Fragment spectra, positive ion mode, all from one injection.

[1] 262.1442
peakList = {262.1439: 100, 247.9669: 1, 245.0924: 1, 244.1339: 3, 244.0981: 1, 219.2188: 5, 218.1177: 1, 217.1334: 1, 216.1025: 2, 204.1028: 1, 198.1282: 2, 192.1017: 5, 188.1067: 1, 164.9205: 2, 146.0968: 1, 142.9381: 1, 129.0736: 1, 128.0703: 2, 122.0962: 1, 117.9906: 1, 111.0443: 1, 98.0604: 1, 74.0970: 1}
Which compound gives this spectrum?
Precursor loses H2O to 244.1339, C2H6O to 216.1025, CH2O2 + H2O to 198.1282. Ion formula probably C15H20NO3+. This scan alone may not settle the call. (p = 0.90). Retention time: 1.0 min.
Structure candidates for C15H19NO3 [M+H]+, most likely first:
- CCN(CC)c1ccc2c(C)c(CO)c(=O)oc2c1, p=0.10
- not listed, p=0.90

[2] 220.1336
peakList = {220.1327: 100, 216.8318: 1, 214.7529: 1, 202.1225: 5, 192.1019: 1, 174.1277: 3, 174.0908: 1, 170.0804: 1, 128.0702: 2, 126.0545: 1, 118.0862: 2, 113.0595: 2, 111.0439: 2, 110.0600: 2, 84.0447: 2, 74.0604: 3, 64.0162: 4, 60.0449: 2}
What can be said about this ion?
Precursor loses H2O to 202.1225, C2H4 to 192.1019, CH2O2 to 174.1277. Ion formula probably C13H18NO2+. (p = 0.79). Retention time: 1.0 min.

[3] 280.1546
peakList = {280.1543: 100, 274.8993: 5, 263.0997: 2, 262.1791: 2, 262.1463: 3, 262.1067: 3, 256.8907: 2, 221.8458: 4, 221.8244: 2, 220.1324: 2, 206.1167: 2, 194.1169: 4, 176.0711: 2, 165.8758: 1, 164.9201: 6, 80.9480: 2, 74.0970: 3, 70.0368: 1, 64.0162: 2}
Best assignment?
The ion is C15H22NO4+. This scan alone may not settle the call. Retention time: 1.0 min.

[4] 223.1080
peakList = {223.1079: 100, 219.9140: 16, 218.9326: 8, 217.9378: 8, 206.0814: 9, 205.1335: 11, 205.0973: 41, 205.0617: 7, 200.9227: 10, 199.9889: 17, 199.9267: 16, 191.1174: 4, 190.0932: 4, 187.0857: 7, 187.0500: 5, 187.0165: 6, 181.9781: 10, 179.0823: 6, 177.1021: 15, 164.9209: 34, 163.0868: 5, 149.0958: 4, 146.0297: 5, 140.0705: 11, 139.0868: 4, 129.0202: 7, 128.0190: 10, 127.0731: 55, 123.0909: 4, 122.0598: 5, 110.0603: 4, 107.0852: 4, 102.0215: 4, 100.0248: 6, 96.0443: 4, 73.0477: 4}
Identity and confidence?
Precursor loses NH3 to 206.0814, H2O to 205.0973, CH2O2 to 177.1021. The ion is C11H15N2O3+. This scan alone may not settle the call. Retention time: 1.0 min.

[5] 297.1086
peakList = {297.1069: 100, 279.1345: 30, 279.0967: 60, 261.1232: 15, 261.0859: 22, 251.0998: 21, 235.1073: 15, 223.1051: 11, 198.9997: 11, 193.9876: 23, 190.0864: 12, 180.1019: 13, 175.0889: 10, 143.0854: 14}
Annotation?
The ion is C13H17N2O6+. This scan alone may not settle the call. Retention time: 1.0 min.

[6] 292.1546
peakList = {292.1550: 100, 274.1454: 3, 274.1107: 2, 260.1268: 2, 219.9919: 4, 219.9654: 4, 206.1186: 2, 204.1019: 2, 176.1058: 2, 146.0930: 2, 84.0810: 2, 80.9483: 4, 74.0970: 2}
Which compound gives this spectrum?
Precursor loses H2O to 274.1454. The ion is C16H22NO4+. This scan alone may not settle the call. Retention time: 1.0 min.

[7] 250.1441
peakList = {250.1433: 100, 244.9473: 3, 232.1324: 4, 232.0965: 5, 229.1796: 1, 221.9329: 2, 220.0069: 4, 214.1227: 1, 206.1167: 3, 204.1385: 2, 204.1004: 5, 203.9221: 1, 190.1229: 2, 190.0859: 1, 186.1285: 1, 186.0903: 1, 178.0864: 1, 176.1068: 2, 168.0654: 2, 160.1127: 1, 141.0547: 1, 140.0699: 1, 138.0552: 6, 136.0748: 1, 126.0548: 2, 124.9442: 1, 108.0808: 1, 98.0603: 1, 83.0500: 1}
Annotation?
Precursor loses 2 H2O to 214.1227, CH2O2 to 204.1385, C2H4O2 to 190.1229, CH2O2 + H2O to 186.1285. The ion is C14H20NO3+. This scan alone may not settle the call. Retention time: 1.0 min.

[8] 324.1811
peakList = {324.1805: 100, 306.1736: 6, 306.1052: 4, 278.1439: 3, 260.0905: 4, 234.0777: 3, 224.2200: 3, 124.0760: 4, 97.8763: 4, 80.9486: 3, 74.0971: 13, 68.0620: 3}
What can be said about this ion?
Ion formula probably C17H26NO5+. This ion alone may not settle the call. Retention time: 1.0 min.

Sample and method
Source given for the study: environmental samples
Acquired on: Q Exactive
Material: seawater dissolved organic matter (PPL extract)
Method: LC-MS/MS positive mode, Q Exactive
Setting: shipboard incubation experiment
Study: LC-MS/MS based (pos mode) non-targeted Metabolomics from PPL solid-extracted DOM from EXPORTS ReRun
Keywords: dom, EXPORTS, Marine Metabolomics
MassIVE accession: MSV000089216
